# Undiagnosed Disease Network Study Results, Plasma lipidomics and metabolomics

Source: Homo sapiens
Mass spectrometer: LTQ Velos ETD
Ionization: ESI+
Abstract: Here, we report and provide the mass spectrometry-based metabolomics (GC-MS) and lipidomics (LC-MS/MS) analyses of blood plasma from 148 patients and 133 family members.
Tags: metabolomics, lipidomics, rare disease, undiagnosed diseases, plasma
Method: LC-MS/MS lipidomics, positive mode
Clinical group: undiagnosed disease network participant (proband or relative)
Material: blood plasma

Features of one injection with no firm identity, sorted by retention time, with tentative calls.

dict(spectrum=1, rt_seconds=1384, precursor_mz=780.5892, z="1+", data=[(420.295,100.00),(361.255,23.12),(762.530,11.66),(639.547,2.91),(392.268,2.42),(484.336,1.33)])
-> Ion formula probably C45H83NO7P+. This scan alone may not settle the call. Confidence 0.72.

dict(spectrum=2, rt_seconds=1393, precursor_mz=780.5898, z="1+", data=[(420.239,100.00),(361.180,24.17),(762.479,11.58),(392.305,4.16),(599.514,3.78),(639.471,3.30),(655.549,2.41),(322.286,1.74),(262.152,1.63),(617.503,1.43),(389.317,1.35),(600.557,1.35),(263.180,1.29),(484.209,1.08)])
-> Ion formula C45H83NO7P+; adduct and structure open. This scan alone may not settle the call.

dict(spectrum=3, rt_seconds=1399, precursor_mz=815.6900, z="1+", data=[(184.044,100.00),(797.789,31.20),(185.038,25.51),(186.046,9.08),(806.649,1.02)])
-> Tentatively the lipid SM 42:2;O2 (C47H93N2O6P, [M+H]+). What was isolated is the M+2 isotope of that ion. Confidence 0.61.

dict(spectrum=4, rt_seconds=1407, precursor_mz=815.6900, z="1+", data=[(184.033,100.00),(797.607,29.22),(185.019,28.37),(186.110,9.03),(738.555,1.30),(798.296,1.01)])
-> Ion formula probably C47H94N2O6P+. What was isolated is the M+2 isotope of that ion.

dict(spectrum=5, rt_seconds=1414, precursor_mz=766.6542, z="1+", data=[(586.517,100.00),(264.197,66.99,"C16H26NO2+"),(604.535,29.93),(588.536,16.61,"C38H70NO3+ (C8H18O4 lost)"),(574.500,4.76),(236.178,3.74),(340.291,3.24),(444.227,1.84),(587.128,1.52),(282.188,1.48),(250.232,1.24)])
-> Ion C46H88NO7+, likely [M+H-H2O]+ of C46H89NO8; structure open. This scan alone may not settle the call. Confidence 0.92.

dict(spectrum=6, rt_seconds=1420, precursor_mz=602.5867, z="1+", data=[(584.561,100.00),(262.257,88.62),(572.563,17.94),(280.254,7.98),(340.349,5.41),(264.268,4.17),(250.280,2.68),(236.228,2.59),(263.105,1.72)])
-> Ion formula C40H76NO2+; adduct and structure open. This scan alone may not settle the call. Some main peaks are unassigned, so the spectrum may be mixed.

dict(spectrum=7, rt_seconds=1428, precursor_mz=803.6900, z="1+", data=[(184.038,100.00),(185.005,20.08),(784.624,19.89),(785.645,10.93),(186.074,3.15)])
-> Ion formula probably C46H94N2O6P+. What was isolated is the M+2 isotope of that ion. Confidence 0.64.

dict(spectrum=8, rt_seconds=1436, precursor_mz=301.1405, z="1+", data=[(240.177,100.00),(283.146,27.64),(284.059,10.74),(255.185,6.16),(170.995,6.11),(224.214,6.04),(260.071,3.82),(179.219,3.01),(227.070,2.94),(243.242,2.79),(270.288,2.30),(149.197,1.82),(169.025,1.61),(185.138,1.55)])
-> Ion formula C16H22NaO4+; adduct and structure open. Another ion of the same compound would help confirm this. Some main peaks are unassigned, so the spectrum may be mixed.

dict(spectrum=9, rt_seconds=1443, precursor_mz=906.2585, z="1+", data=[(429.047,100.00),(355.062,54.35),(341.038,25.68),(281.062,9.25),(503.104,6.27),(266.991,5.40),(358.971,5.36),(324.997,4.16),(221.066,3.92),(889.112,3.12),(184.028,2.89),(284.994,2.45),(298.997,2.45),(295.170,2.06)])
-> Reads as siloxane background ion. This scan alone may not settle the call. Confidence 0.93.

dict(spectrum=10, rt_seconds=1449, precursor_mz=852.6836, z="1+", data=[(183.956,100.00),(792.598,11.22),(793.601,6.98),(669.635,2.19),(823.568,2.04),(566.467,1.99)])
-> Ion formula probably C50H95NO7P+. Likely class: Glycerophospholipids. This scan alone may not settle the call. Confidence 0.81.

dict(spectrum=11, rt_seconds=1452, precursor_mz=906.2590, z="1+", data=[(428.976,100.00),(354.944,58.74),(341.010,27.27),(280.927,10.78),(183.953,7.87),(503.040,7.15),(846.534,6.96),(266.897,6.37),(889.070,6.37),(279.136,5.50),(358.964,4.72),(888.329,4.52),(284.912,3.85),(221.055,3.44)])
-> Reads as siloxane background ion. This scan alone may not settle the call. Confidence 0.93.

dict(spectrum=12, rt_seconds=1454, precursor_mz=841.7147, z="1+", data=[(184.000,100.00,"C3H7NO6P+"),(823.643,28.81),(781.551,23.91),(811.757,14.47),(782.540,12.93),(525.488,5.18),(632.579,5.08),(780.629,4.61),(812.592,4.14),(717.545,3.56),(633.651,2.09),(614.579,1.74),(657.654,1.59),(832.358,1.42)])
-> Ion C49H98N2O6P+, likely [M+H]+ of C49H97N2O6P; structure open. This scan alone may not settle the call. Confidence 0.86.

dict(spectrum=13, rt_seconds=1454, precursor_mz=810.6825, z="1+", data=[(630.561,100.00,"C41H74O4+•"),(648.559,30.64,"C40H74NO5+ (C8H18O3 lost)"),(632.576,13.95,"C41H76O4+•"),(474.316,10.44),(618.559,5.89),(264.183,5.11),(669.544,4.84),(750.533,2.91),(792.568,2.17),(384.303,1.99),(337.210,1.45),(751.551,1.41)])
-> Ion C48H92NO8+, likely [M+H]+ of C48H91NO8; structure open. This scan alone may not settle the call. Confidence 0.93.

dict(spectrum=14, rt_seconds=1455, precursor_mz=837.6806, z="1+", data=[(654.616,100.00),(778.609,47.61,"C44H86NNaO6P+ (C3H9N lost)"),(146.982,10.64,"C2H5NaO4P+"),(837.684,4.21,"C47H95N2NaO6P+ (precursor)"),(632.635,2.54),(614.623,2.47),(655.628,1.92),(779.618,1.12)])
-> Likely the lipid SM 42:1;O2 (C47H95N2O6P, [M+Na]+). Confidence 0.83.

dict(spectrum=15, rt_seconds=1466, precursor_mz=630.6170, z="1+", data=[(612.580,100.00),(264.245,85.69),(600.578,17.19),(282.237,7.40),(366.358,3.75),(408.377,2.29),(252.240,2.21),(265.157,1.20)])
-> Ion formula probably C42H80NO2+. This scan alone may not settle the call.

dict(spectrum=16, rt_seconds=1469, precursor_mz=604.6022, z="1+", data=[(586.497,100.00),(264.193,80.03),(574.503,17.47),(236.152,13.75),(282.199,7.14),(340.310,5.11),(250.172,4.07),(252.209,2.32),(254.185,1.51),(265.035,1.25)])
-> Ion formula C40H78NO2+; adduct and structure open. This scan alone may not settle the call. Some main peaks are unassigned, so the spectrum may be mixed.

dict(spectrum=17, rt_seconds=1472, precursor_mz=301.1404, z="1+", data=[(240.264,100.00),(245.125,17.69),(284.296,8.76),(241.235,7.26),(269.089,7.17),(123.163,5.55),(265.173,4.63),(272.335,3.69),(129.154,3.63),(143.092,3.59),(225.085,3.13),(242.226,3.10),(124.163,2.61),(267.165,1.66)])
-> Ion formula C16H22NaO4+; adduct and structure open. Another ion of the same compound would help confirm this. Some main peaks are unassigned, so the spectrum may be mixed.

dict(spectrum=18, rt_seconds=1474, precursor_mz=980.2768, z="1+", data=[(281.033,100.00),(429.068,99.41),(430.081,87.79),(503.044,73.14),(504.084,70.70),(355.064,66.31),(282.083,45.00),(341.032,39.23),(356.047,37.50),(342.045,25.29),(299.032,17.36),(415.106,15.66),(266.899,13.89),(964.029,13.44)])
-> Reads as siloxane background ion. This scan alone may not settle the call. Confidence 0.93.

dict(spectrum=19, rt_seconds=1474, precursor_mz=630.6173, z="1+", data=[(262.253,100.00,"C18H32N+"),(280.264,22.25,"C18H34NO+"),(264.269,20.86,"C18H34N+"),(250.254,13.26,"C17H32N+"),(263.257,11.40),(282.279,4.86,"C18H36NO+"),(252.269,2.81),(368.389,2.80),(265.272,2.41),(281.267,2.41),(612.609,1.71),(251.257,1.43),(95.085,1.06),(630.621,1.05,"C42H80NO2+ (precursor)")])
-> Tentatively the lipid Cer 42:2;O2 (C42H81NO3, [M+H-H2O]+). Confidence 0.65.

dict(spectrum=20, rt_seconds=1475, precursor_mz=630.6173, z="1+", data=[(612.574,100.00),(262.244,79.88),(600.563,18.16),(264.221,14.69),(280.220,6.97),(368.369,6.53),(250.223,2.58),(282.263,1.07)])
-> Ion formula C42H80NO2+; adduct and structure open. This scan alone may not settle the call. Some main peaks are unassigned, so the spectrum may be mixed.

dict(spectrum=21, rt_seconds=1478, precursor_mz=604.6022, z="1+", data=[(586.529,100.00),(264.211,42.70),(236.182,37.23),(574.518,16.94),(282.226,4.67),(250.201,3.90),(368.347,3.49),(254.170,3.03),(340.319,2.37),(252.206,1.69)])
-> Ion formula C40H78NO2+; adduct and structure open. This scan alone may not settle the call. Some main peaks are unassigned, so the spectrum may be mixed.

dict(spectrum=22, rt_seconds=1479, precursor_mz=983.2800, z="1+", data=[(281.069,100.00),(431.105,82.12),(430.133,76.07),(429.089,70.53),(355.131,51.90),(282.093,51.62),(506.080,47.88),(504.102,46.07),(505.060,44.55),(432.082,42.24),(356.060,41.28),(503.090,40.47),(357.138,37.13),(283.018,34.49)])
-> Ion formula probably C43H52NO25+. What was isolated is the M+1 isotope of that ion. Confidence 0.69.

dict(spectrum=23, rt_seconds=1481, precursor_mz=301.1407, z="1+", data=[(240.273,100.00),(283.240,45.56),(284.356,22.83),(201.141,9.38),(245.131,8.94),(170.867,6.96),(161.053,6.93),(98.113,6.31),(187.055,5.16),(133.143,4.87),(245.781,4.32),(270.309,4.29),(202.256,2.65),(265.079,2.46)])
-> Ion formula C16H22NaO4+; adduct and structure open. Another ion of the same compound would help confirm this. Some main peaks are unassigned, so the spectrum may be mixed.

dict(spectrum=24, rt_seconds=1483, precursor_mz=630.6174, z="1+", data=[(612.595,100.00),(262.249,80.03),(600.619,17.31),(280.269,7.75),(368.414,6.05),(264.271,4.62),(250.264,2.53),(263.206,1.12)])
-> Ion formula probably C42H80NO2+. This scan alone may not settle the call. Some main peaks are unassigned, so the spectrum may be mixed.

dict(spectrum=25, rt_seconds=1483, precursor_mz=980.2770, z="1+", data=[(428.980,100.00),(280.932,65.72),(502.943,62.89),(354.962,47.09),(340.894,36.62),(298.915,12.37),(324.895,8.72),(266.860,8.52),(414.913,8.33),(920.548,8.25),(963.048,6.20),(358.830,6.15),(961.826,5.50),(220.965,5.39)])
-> Reads as siloxane background ion. This scan alone may not settle the call. Confidence 0.93.

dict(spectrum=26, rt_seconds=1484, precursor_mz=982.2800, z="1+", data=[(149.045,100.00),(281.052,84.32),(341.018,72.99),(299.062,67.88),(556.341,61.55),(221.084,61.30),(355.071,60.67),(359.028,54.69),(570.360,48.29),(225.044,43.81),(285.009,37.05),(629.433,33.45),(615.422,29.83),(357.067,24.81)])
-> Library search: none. Formula: undetermined. Low-mass fragments fit 149.045 C5H9O5+.

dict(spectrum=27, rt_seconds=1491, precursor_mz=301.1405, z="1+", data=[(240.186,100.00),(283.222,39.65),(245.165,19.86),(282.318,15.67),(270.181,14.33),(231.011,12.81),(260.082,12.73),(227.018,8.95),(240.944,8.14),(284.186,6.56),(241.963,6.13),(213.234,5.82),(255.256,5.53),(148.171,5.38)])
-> Ion formula C16H22NaO4+; adduct and structure open. Another ion of the same compound would help confirm this. Some main peaks are unassigned, so the spectrum may be mixed.

dict(spectrum=28, rt_seconds=1499, precursor_mz=600.6071, z="1+", data=[(264.269,100.00,"C18H34N+"),(250.253,50.10,"C17H32N+"),(600.609,26.78,"C41H78NO+ (precursor)"),(236.238,2.50),(354.373,1.64),(378.374,1.07)])
-> Likely the lipid Cer 41:1;O2 (C41H81NO3, [M+H-2H2O]+). Confidence 0.80.

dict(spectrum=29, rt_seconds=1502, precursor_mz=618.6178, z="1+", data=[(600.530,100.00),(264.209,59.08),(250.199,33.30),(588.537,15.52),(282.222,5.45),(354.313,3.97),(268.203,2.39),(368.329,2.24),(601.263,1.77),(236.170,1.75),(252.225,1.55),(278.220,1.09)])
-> Ion formula C41H80NO2+; adduct and structure open. This scan alone may not settle the call. Some main peaks are unassigned, so the spectrum may be mixed.
